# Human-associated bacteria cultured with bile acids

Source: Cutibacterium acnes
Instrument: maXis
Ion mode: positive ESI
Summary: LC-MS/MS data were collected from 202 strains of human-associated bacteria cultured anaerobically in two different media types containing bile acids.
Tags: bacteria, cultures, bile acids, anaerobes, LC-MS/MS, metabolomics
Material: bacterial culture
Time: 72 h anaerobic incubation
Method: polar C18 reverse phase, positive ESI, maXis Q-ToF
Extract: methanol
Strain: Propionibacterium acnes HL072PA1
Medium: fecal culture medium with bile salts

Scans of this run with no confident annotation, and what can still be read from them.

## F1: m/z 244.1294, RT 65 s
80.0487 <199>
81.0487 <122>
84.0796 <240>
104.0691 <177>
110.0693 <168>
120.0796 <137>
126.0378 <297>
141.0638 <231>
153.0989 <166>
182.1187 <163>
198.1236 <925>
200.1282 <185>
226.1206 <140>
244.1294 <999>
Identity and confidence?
Ion formula probably C10H18N3O4+.

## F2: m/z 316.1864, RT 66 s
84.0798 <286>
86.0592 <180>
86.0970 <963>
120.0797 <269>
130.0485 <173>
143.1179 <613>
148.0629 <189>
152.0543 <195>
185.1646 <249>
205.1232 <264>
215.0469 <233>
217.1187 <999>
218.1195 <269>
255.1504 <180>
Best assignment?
Ion formula probably C14H26N3O5+. A better scan would help confirm this.
Peak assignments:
84.0798 C5H10N+
86.0592 C4H8NO+
86.0970 C5H12N+
120.0797 C8H10N+
143.1179 C7H15N2O+
148.0629 C8H8N2O+•
152.0543 C4H10NO5+
185.1646 C10H21N2O+
205.1232 C13H17O2+
217.1187 C9H17N2O4+ loss of C5H9NO
Possible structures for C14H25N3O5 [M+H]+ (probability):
Leu-Ser-Pro, CC(C)CC(N)C(=O)NC(CO)C(=O)N1CCCC1C(=O)O: 5%
Ser-Leu-Pro, CC(C)CC(NC(=O)C(N)CO)C(=O)N1CCCC1C(=O)O: 4%
Ser-Ile-Pro, CCC(C)C(NC(=O)C(N)CO)C(=O)N1CCCC1C(=O)O: 3%
none of these: 88%

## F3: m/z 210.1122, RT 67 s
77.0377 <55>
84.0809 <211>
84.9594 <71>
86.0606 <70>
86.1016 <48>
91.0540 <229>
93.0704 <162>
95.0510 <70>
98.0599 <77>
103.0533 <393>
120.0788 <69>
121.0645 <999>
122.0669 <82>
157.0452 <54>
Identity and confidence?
C11H16NO3+; most likely C11H15NO3 as [M+H]+. No structure assigned.
Peak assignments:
77.0377 C6H5+
84.0809 C5H10N+
86.0606 C4H8NO+
91.0540 C7H7+
93.0704 C7H9+
98.0599 C5H8NO+
103.0533 C8H7+
121.0645 C8H9O+ loss of C3H7NO2

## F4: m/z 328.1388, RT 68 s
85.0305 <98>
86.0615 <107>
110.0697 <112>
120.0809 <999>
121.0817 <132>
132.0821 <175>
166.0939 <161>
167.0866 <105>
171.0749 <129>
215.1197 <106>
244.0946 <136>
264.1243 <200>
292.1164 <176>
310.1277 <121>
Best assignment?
Ion formula probably C15H22NO7+.
Peak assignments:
120.0809 C8H10N+
244.0946 C11H16O6+•
264.1243 C14H18NO4+ loss of CH2O2 + H2O
292.1164 C15H18NO5+ loss of 2 H2O
310.1277 C15H20NO6+ loss of H2O

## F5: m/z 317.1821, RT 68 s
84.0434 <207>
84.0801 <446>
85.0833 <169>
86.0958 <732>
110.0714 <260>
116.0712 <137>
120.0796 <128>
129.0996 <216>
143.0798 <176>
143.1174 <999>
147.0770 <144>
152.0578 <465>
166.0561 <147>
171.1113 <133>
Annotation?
C13H25N4O5+; most likely C13H24N4O5 as [M+H]+. No structure assigned. A better scan would help confirm this.
Peak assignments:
84.0801 C5H10N+
86.0958 C5H12N+
110.0714 C5H8N3+
116.0712 C5H10NO2+
143.1174 C7H15N2O+
147.0770 C5H11N2O3+
152.0578 C7H8N2O2+•
Possible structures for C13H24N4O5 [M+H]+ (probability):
Gly-Leu-Gln, CC(C)CC(NC(=O)CN)C(=O)NC(CCC(N)=O)C(=O)O: 15%
Gly-Ile-Gln, CCC(C)C(NC(=O)CN)C(=O)NC(CCC(N)=O)C(=O)O: 11%
none of these: 74%

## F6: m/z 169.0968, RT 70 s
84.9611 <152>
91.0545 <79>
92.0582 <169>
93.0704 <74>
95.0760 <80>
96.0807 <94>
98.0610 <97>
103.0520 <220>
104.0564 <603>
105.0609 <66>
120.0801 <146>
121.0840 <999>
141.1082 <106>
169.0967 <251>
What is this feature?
Ion formula probably C8H13N2O2+. A better scan would help confirm this. Much of the strong signal is not assigned to this ion.

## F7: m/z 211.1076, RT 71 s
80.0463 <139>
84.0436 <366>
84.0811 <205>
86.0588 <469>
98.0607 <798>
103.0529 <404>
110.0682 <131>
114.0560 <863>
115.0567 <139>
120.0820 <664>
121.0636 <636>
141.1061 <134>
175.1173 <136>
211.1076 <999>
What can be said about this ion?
Composition C10H15N2O3+; not identified further. A better scan would help confirm this.

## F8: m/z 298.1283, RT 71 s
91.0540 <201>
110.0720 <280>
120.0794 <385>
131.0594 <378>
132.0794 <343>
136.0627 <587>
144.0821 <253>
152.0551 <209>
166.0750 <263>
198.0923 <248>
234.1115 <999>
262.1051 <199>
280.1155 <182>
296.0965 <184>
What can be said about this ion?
Ion formula probably C14H20NO6+.

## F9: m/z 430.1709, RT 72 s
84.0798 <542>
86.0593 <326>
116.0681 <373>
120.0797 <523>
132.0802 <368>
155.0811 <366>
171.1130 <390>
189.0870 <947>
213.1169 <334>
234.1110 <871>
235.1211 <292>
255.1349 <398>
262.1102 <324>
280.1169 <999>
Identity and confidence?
Composition C19H28NO10+; not identified further. A better scan would help confirm this.

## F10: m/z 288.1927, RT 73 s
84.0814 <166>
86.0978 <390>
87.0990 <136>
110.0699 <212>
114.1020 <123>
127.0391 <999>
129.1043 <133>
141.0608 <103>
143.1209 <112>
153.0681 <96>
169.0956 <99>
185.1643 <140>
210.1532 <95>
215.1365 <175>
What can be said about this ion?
C13H26N3O4+; most likely C13H25N3O4 as [M+H]+. No structure assigned. A better scan would help confirm this.
Peak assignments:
84.0814 C5H10N+
114.1020 C5H12N3+
127.0391 C6H7O3+
185.1643 C10H21N2O+
Possible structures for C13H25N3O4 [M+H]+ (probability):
Leu-Gly-Val, CC(C)CC(N)C(=O)NCC(=O)NC(C(=O)O)C(C)C: 12%
Gly-Ile-Val, CCC(C)C(NC(=O)CN)C(=O)NC(C(=O)O)C(C)C: 4%
Ile-Gly-Val, CCC(C)C(N)C(=O)NCC(=O)NC(C(=O)O)C(C)C: 3%
none of these: 81%

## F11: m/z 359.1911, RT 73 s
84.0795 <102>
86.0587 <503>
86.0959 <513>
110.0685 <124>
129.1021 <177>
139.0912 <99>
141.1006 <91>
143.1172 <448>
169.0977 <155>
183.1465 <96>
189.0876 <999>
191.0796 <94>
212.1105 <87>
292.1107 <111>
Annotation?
C15H27N4O6+; most likely C15H26N4O6 as [M+H]+. No structure assigned. Likely class: Carboxylic acids and derivatives. A better scan would help confirm this.
Peak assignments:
86.0959 C5H12N+
129.1021 C6H13N2O+
143.1172 C7H15N2O+
169.0977 C8H13N2O2+
189.0876 C7H13N2O4+
Possible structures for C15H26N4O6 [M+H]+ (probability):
CC(C)CC(NC(=O)CN)C(=O)N1CC(O)CC1C(=O)NCC(=O)O (in silico): 9%
CCC(C)C(NC(=O)CN)C(=O)N1CC(O)CC1C(=O)NCC(=O)O (in silico): 4%
none of these: 87%

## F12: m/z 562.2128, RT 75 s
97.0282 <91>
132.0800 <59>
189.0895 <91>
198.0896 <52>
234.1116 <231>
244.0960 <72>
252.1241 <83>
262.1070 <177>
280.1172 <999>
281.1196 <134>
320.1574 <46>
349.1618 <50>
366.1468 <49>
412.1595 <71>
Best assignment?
Ion formula probably C24H36NO14+. A better scan would help confirm this.
Peak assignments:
97.0282 C5H5O2+
132.0800 C9H10N+
234.1116 C13H16NO3+
244.0960 C14H14NO3+
252.1241 C13H18NO4+
262.1070 C14H16NO4+
280.1172 C14H18NO5+
412.1595 C19H26NO9+

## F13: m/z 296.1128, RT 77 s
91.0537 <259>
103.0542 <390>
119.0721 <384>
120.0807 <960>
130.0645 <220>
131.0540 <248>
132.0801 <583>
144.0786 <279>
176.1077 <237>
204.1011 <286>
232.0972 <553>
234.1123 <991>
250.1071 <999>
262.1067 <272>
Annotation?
[M+H]+ of C14H17NO6; a weak lead is 2-[[(1R)-1-carboxy-2-phenylethyl]amino]pentanedioic acid, O=C(O)CCC(NC(Cc1ccccc1)C(=O)O)C(=O)O or something close to it. Likely class: Carboxylic acids and derivatives.
Peak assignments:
91.0537 C7H7+
103.0542 C8H7+
119.0721 C8H9N+•
120.0807 C8H10N+
130.0645 C9H8N+
132.0801 C9H10N+
176.1077 C11H14NO+
204.1011 C12H14NO2+ loss of C2H4O4
232.0972 C13H14NO3+ loss of CH2O2 + H2O
234.1123 C13H16NO3+ loss of CH2O3
250.1071 C13H16NO4+ loss of CH2O2
Possible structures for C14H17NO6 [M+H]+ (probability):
2-[[(1R)-1-carboxy-2-phenylethyl]amino]pentanedioic acid, O=C(O)CCC(NC(Cc1ccccc1)C(=O)O)C(=O)O: 20%
none of these: 80%

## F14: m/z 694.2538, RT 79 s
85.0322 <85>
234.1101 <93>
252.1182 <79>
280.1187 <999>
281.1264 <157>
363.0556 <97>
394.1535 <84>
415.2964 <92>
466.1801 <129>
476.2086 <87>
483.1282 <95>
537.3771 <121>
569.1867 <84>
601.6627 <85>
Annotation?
Ion formula probably C29H44NO18+. A better scan would help confirm this.
Peak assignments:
280.1187 C14H18NO5+
281.1264 C14H19NO5+•
363.0556 C13H15O12+
394.1535 C12H28NO13+
466.1801 C23H30O10+•
569.1867 C26H33O14+

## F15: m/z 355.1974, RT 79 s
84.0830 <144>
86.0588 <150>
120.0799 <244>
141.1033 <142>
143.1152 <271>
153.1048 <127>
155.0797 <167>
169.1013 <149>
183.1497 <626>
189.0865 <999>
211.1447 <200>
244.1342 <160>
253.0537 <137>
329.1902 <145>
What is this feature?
Small ions: 169.1013 C13H13+, 120.0799 C8H10N+.

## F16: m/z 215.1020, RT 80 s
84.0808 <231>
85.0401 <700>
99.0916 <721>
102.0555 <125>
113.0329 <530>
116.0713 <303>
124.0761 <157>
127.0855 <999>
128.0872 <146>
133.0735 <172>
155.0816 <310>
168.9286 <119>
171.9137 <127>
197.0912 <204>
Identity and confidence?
Ion formula probably C9H15N2O4+.
Peak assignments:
84.0808 C5H10N+
85.0401 C3H5N2O+
99.0916 C5H11N2+
102.0555 C4H8NO2+
116.0713 C5H10NO2+ loss of C4H5NO2
124.0761 C7H10NO+ loss of C2H5NO3
127.0855 C6H11N2O+ loss of C3H4O3
155.0816 C7H11N2O2+ loss of C2H4O2
197.0912 C9H13N2O3+ loss of H2O

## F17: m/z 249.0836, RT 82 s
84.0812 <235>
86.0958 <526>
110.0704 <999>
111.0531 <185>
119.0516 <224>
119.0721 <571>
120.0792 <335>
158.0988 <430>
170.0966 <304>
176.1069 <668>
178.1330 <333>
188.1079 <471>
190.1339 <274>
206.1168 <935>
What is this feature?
Ion formula probably C10H14N2NaO4+. A better scan would help confirm this. Much of the strong signal is not assigned to this ion.

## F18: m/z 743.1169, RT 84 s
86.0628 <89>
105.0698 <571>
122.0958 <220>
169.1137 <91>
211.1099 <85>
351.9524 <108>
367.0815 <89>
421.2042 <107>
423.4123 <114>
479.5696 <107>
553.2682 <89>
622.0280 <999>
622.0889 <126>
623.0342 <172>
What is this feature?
Small ions: 122.0958 C8H12N+, 105.0698 C8H9+.

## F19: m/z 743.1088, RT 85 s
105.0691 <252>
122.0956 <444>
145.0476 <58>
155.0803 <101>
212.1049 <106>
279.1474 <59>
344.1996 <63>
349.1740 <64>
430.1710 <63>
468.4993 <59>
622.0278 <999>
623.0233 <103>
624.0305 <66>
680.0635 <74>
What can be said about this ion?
Small ions: 122.0956 C8H12N+, 105.0691 C8H9+.

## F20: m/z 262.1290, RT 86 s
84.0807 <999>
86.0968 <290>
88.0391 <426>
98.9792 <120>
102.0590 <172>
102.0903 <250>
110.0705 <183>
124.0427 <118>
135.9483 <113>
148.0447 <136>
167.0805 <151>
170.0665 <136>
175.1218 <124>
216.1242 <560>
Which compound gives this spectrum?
Ion formula probably C11H20NO6+.

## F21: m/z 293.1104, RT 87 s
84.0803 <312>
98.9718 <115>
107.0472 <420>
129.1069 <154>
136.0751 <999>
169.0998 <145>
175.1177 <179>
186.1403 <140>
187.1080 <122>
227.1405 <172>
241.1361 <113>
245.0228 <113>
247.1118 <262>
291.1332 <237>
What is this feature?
Small ions: 84.0803 C5H10N+.

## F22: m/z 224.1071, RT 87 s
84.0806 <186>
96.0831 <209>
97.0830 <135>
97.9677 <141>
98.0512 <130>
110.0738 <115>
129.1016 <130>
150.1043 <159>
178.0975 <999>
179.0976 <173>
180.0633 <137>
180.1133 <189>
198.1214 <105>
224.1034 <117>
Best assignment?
Ion formula probably C15H14NO+. Much of the strong signal is not assigned to this ion.

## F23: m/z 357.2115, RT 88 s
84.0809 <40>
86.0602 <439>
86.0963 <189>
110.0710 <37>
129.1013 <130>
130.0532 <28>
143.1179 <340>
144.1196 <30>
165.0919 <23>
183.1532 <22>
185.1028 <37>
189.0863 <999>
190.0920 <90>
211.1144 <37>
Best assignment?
Ion formula probably C16H29N4O5+. A better scan would help confirm this.
Peak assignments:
84.0809 C5H10N+
86.0602 C4H8NO+
86.0963 C5H12N+
129.1013 C6H13N2O+
143.1179 C7H15N2O+
189.0863 C7H13N2O4+
Possible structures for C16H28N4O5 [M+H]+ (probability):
Ile-Pro-Gln, CCC(C)C(N)C(=O)N1CCCC1C(=O)NC(CCC(N)=O)C(=O)O: 24%
Leu-Pro-Gln, CC(C)CC(N)C(=O)N1CCCC1C(=O)NC(CCC(N)=O)C(=O)O: 13%
none of these: 63%

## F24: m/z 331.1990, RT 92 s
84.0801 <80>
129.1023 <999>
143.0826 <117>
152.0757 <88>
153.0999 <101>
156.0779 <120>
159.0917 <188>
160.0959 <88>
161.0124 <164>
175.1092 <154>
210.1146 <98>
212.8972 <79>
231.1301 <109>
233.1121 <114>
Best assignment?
Ion formula probably C14H27N4O5+. A better scan would help confirm this.
Peak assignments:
84.0801 C5H10N+
129.1023 C6H13N2O+
159.0917 C10H11N2+
175.1092 C10H13N3+•
233.1121 C9H17N2O5+ loss of C5H10N2

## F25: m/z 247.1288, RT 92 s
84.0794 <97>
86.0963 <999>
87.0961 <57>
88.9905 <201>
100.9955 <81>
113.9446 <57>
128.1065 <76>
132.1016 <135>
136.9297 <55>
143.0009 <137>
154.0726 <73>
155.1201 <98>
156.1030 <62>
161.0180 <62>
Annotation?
C10H19N2O5+; most likely C10H18N2O5 as [M+H]+. No structure assigned. Likely class: Carboxylic acids and derivatives.
Peak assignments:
86.0963 C5H12N+
128.1065 C7H14NO+
132.1016 C6H14NO2+

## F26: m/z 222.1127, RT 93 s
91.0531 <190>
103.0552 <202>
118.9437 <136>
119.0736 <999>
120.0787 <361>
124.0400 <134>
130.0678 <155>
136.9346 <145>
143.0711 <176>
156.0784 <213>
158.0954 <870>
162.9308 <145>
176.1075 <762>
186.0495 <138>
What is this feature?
C12H16NO3+; most likely C12H15NO3 as [M+H]+. No structure assigned.
Peak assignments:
119.0736 C8H9N+•
124.0400 C6H6NO2+ loss of C6H10O
158.0954 C11H12N+ loss of CH2O2 + H2O
176.1075 C11H14NO+ loss of CH2O2

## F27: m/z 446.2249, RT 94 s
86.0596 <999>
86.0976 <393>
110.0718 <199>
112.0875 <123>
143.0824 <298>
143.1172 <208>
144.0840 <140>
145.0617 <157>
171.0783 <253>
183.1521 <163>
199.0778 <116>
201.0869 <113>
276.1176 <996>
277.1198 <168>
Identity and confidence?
C18H32N5O8+; most likely C18H31N5O8 as [M+H]+. No structure assigned. A better scan would help confirm this.
Peak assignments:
86.0596 C4H8NO+
110.0718 C5H8N3+
112.0875 C5H10N3+
143.1172 C7H15N2O+
171.0783 C10H9N3+•
201.0869 C8H13N2O4+
276.1176 C10H18N3O6+
Possible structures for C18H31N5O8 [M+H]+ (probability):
CC(C)CC(NC(=O)CN)C(=O)N1CC(O)CC1C(=O)NCC(=O)NC(CO)C(=O)O (in silico): 7%
CCC(C)C(NC(=O)CN)C(=O)N1CC(O)CC1C(=O)NCC(=O)NC(CO)C(=O)O (in silico): 3%
none of these: 90%

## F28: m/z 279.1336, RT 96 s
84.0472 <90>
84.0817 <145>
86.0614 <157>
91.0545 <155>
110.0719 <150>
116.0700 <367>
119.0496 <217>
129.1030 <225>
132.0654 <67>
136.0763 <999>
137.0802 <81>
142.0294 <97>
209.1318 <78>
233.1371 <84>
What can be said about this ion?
C14H19N2O4+; most likely C14H18N2O4 as [M+H]+. No structure assigned. Likely class: Carboxylic acids and derivatives.
Peak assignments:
84.0817 C5H10N+
91.0545 C7H7+
116.0700 C5H10NO2+
119.0496 C8H7O+
129.1030 C6H13N2O+
132.0654 C5H10NO3+
136.0763 C8H10NO+

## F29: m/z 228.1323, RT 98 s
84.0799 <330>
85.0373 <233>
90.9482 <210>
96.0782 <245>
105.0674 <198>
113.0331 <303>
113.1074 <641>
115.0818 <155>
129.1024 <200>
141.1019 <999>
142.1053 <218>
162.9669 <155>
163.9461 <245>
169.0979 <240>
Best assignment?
Small ions: 129.1024 C6H13N2O+, 113.1074 C6H13N2+, 84.0799 C5H10N+.
